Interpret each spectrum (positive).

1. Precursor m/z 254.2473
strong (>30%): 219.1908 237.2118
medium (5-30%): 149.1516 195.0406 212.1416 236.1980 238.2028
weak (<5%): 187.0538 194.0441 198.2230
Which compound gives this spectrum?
The ion is C16H32NO+. A better scan would help confirm this. Much of the strong signal is not assigned to this ion. Observed at 90.1 min.

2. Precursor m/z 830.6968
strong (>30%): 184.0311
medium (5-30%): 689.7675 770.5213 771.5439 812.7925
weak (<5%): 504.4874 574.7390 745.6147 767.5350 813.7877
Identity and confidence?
Ion formula probably C48H97NO7P+. Observed at 84.6 min.

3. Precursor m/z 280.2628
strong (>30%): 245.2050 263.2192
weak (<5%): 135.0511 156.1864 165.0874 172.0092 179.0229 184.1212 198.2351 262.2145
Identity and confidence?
The ion is C18H34NO+. A better scan would help confirm this. Much of the strong signal is not assigned to this ion. Observed at 82.4 min.

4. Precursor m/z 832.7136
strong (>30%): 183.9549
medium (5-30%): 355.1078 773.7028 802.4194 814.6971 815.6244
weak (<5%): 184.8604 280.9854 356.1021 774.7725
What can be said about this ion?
Ion formula probably C48H99NO7P+. Observed at 84.2 min.

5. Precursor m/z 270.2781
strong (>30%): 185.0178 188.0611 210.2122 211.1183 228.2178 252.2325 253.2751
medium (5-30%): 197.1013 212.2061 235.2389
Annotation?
Ion formula probably C17H36NO+. A better scan would help confirm this. Observed at 86.9 min.

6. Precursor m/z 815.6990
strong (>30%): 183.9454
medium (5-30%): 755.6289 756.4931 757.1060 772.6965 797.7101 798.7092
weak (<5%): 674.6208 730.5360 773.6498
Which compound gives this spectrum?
Ion formula probably C47H96N2O6P+. Much of the strong signal is not assigned to this ion. Observed at 77.6 min.

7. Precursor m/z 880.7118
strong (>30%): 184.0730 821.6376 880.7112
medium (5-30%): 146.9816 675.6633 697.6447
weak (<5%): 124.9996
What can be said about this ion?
Probably PC O-42:1, C50H100NO7P, as [M+Na]+. Observed at 81.2 min.
Peak assignments: 880.7112 C50H100NNaO7P+ (precursor) | 821.6376 C47H91NaO7P+ (loss of C3H9N) | 697.6447 C45H86NaO3+ | 146.9816 C2H5NaO4P+

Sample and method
Source: Homo sapiens
MS platform: LTQ Orbitrap Velos
Study design: Human Calu-3 2B4 lung cells were mock-treated or infected with MERS-CoV variants (icMERS, RFP-reporter, and deletion mutants delta16, delta35, delta4b) and sampled over a time course. Lipid extracts were analysed to study the host lipidome response to infection.
Treatment: mock infection
Material: Calu-3 2B4 cells
Time: 18 hours
Method: lipidomics, positive mode
Dataset: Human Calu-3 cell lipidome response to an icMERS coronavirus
